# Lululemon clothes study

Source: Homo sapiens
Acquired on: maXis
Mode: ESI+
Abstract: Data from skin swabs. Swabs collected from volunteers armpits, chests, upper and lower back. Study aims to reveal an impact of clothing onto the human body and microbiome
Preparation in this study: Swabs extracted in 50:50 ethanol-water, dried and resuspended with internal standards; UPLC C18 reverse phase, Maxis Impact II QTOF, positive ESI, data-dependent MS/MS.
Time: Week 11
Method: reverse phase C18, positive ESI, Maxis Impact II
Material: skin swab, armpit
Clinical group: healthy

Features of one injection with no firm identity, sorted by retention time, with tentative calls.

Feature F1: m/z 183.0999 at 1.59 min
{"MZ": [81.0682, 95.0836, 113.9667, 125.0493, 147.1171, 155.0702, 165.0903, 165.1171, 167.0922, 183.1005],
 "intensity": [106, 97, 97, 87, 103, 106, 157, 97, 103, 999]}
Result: Neutral losses: H2O to 165.0903, C2H4 to 155.0702. Ion formula probably C10H15O3+. A better scan would help confirm this.

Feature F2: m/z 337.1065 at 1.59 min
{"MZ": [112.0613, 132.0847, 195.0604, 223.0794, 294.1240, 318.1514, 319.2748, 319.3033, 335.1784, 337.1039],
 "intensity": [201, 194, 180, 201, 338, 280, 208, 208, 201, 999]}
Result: Ion formula probably C18H18NaO5+. This ion alone may not settle the call. Much of the strong signal is not assigned to this ion.

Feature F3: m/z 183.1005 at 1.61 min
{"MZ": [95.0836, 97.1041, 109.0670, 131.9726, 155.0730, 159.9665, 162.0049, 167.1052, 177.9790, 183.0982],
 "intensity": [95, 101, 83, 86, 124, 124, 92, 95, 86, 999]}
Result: Ion formula probably C6H11N6O+. A better scan would help confirm this.

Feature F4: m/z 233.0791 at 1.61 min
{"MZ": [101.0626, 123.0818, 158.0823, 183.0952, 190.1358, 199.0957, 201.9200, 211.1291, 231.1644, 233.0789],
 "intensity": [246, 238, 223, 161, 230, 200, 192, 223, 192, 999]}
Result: Ion formula probably C11H14NaO4+. This ion alone may not settle the call. Much of the strong signal is not assigned to this ion.

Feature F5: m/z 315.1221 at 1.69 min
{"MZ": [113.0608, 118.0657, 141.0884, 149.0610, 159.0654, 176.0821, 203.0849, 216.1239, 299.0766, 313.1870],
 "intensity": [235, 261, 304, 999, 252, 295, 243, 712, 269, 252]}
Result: Ion formula probably C18H19O5+. A better scan would help confirm this. Much of the strong signal is not assigned to this ion.

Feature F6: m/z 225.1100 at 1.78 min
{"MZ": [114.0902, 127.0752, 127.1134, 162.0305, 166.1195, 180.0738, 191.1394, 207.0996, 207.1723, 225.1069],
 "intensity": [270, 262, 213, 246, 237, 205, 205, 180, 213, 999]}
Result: Neutral losses: H2O to 207.0996. Fragments with one fitting formula: 127.1134 C8H15O+.

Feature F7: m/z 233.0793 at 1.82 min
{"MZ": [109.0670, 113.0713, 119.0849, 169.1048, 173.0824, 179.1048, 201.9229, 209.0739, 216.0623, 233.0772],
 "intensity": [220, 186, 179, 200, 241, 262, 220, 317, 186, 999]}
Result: Ion formula probably C11H14NaO4+. This ion alone may not settle the call. Much of the strong signal is not assigned to this ion.

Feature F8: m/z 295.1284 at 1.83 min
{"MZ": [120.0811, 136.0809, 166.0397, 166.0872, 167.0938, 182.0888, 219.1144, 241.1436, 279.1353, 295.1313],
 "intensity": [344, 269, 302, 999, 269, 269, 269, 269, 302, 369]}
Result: Neutral losses: C5H7NO3 to 166.0872. Assigned ions: 219.1144 C12H15N2O2+, 166.0872 C9H12NO2+, 120.0811 C8H10N+. Tentatively Glutamylphenylalanine, NC(CCC(=O)NC(Cc1ccccc1)C(=O)O)C(=O)O (C14H18N2O5, [M+H]+).
Candidates for C14H18N2O5 [M+H]+, with the chance of each: 56% Glutamylphenylalanine, NC(CCC(=O)NC(Cc1ccccc1)C(=O)O)C(=O)O; 6% CC(=O)NC(CO)C(=O)NC(Cc1ccccc1)C(=O)O; 38% not listed

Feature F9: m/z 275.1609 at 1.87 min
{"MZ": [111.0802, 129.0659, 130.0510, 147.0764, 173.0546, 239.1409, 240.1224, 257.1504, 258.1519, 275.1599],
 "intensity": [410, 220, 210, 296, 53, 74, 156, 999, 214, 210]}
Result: Neutral losses: H2O to 257.1504, H2O + NH3 to 240.1224. Assigned ions: 257.1504 C12H21N2O4+, 147.0764 C5H11N2O3+, 111.0802 C7H11O+. Tentatively N(2)-(3-hydroxy-3-methylhexanoyl)-glutamine, CCCC(C)(O)CC(=O)NC(CCC(N)=O)C(=O)O (C12H22N2O5, [M+H]+). Class: Carboxylic acids and derivatives.
Candidates for C12H22N2O5 [M+H]+, with the chance of each: 59% N(2)-(3-hydroxy-3-methylhexanoyl)-glutamine, CCCC(C)(O)CC(=O)NC(CCC(N)=O)C(=O)O; 41% not listed

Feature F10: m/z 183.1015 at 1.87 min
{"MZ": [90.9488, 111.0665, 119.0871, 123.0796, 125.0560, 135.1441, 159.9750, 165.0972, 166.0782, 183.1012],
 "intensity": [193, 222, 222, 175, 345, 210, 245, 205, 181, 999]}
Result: Neutral losses: C2H4O2 to 123.0796, CH2O2 + H2O to 119.0871. Peaks explained: 123.0796 C8H11O+, 119.0871 C9H11+. Ion formula probably C10H15O3+. Much of the strong signal is not assigned to this ion.

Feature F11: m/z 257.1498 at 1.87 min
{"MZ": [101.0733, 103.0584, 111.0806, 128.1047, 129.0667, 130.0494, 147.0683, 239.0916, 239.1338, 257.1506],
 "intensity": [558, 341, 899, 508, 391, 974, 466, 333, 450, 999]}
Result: Composition C12H21N2O4+; not identified further. A better scan would help confirm this.

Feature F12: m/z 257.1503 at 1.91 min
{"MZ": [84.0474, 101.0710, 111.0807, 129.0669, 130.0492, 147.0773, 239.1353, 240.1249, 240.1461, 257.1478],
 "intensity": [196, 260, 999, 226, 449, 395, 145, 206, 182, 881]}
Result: Neutral losses: NH3 to 240.1249. Assigned ions: 147.0773 C5H11N2O3+, 130.0492 C5H8NO3+, 111.0807 C7H11O+. Ion C12H21N2O4+, likely [M+H]+ of C12H20N2O4; structure open. Class: Carboxylic acids and derivatives.
Candidates for C12H20N2O4 [M+H]+, with the chance of each: 30% N(2)-[(2E)-3-methylhex-2-enoyl]-glutamine, CCCC(C)=CC(=O)NC(CCC(N)=O)C(=O)O; 3% 5-amino-2-(hept-2-enoylamino)-5-oxopentanoic acid, CCCCC=CC(=O)NC(CCC(N)=O)C(=O)O (in silico); 67% not listed

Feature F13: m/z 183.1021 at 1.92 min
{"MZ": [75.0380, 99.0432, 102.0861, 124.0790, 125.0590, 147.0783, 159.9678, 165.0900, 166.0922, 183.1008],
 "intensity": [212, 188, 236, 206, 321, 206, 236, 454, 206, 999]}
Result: Fragment formulas: 165.0900 C10H13O2+, 125.0590 C7H9O2+, 99.0432 C5H7O2+. Ion formula probably C10H15O3+.

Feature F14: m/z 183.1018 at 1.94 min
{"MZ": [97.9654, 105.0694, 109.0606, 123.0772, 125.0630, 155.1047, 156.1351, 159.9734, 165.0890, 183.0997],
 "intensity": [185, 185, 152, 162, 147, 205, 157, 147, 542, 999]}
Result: Ion formula probably C10H15O3+.

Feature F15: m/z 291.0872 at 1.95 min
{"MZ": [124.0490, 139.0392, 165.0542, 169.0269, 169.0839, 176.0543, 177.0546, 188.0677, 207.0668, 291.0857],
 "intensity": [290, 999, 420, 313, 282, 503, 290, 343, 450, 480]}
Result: Assigned ions: 207.0668 C11H11O4+, 177.0546 C10H9O3+, 165.0542 C9H9O3+, 139.0392 C7H7O3+. Ion formula probably C15H15O6+. Much of the strong signal is not assigned to this ion.

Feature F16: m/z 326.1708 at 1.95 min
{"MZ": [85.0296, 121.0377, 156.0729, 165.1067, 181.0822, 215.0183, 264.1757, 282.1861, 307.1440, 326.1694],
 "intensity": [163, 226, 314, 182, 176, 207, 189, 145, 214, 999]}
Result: Ion formula probably C15H24N3O5+. A better scan would help confirm this.

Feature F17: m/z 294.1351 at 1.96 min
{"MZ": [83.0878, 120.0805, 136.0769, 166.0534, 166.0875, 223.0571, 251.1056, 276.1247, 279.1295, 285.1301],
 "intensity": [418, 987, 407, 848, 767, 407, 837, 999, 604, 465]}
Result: Neutral losses: H2O to 276.1247. Ion formula probably C15H20NO5+. A better scan would help confirm this. Much of the strong signal is not assigned to this ion.

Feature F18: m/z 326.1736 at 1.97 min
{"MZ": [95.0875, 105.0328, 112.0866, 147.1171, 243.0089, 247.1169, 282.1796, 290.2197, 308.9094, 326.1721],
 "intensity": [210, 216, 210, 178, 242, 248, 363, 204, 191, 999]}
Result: Ion C15H24N3O5+, likely [M+H]+ of C15H23N3O5; structure open. Class: Carboxylic acids and derivatives. A better scan would help confirm this.
Candidates for C15H23N3O5 [M+H]+, with the chance of each: 14% O=C(O)CCCCCCCC(=O)NC(Cc1cnc[nH]1)C(=O)O (in silico); 86% not listed

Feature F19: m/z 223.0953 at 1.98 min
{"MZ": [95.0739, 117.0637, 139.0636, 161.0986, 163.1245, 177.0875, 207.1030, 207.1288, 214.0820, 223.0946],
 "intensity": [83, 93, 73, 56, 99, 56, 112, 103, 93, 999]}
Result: Ion formula probably C10H16NaO4+. A better scan would help confirm this.

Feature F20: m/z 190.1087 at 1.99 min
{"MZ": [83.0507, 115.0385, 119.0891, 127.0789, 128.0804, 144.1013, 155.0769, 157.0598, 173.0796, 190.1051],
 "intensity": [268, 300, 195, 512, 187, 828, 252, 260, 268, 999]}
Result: Main product ions: 144.1013 C7H14NO2+, 115.0385 C5H7O3+, 83.0507 C5H7O+. Ion formula probably C8H16NO4+.

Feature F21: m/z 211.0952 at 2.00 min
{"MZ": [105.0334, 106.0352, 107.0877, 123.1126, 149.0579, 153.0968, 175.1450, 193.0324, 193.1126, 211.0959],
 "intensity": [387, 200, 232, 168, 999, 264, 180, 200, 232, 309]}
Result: Ion formula probably C11H15O4+. A better scan would help confirm this.

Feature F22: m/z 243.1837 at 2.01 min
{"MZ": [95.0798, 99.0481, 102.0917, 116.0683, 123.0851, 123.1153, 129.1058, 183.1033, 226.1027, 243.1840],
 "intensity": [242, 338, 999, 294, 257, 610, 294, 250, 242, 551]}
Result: No confident match or formula.

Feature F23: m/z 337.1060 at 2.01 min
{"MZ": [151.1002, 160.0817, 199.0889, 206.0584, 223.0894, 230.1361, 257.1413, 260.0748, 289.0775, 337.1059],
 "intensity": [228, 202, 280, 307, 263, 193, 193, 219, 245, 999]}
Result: Ion formula probably C18H18NaO5+. This ion alone may not settle the call. Much of the strong signal is not assigned to this ion.

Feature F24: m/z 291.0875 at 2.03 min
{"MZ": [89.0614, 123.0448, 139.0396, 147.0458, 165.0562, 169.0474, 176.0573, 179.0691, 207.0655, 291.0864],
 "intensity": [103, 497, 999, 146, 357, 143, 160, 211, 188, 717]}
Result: Main product ions: 165.0562 C9H9O3+, 139.0396 C7H7O3+, 123.0448 C7H7O2+. [M+H]+ of C15H14O6; a weak lead is epicatechin, Oc1cc(O)c2c(c1)OC(c1ccc(O)c(O)c1)C(O)C2 or something close to it. Class: Flavonoids.
Candidates for C15H14O6 [M+H]+, with the chance of each: 32% epicatechin, Oc1cc(O)c2c(c1)OC(c1ccc(O)c(O)c1)C(O)C2; 9% 3`,4,4`,5,7-Pentahydroxyflavan, Oc1cc(O)c2c(c1)OC(c1ccc(O)c(O)c1)CC2O; 7% 2-(2,3-dihydroxyphenyl)-3,4-dihydro-2H-chromene-3,5,7-triol, Oc1cc(O)c2c(c1)OC(c1cccc(O)c1O)C(O)C2; 52% not listed

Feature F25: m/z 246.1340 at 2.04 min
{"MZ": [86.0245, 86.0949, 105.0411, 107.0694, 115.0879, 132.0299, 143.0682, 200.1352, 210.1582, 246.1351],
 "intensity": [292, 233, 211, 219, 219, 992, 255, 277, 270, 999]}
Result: Ion C11H20NO5+, likely [M+H]+ of C11H19NO5; structure open. A better scan would help confirm this.

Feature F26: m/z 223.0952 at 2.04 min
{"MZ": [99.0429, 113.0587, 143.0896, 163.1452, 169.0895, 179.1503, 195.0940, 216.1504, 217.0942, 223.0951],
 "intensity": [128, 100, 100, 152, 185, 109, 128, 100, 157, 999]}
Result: Ion formula probably C10H16NaO4+. A better scan would help confirm this.

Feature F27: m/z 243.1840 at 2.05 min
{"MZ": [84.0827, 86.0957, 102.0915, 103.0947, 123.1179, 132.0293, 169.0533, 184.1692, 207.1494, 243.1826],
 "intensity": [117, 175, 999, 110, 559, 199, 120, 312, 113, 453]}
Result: Fragments with one fitting formula: 123.1179 C9H15+, 86.0957 C5H12N+, 84.0827 C5H10N+. Possible markers: 86.0957 (leucine or isoleucine immonium).

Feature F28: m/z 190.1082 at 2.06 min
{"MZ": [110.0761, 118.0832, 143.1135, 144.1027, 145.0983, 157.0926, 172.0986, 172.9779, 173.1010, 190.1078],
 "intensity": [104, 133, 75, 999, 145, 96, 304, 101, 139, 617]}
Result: Neutral losses: H2O to 172.0986, CH2O2 to 144.1027. Composition C8H16NO4+; not identified further. Class: Carboxylic acids and derivatives. A better scan would help confirm this.

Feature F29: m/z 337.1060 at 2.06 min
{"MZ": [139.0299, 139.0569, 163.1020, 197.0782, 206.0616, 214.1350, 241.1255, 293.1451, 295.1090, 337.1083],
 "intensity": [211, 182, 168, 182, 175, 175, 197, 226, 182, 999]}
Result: Ion formula probably C18H18NaO5+. This ion alone may not settle the call.

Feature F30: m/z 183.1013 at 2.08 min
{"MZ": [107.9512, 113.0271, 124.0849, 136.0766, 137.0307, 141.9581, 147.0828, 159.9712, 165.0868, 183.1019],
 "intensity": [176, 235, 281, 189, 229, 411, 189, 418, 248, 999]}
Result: Composition C10H15O3+; not identified further. A better scan would help confirm this. Much of the strong signal is not assigned to this ion.
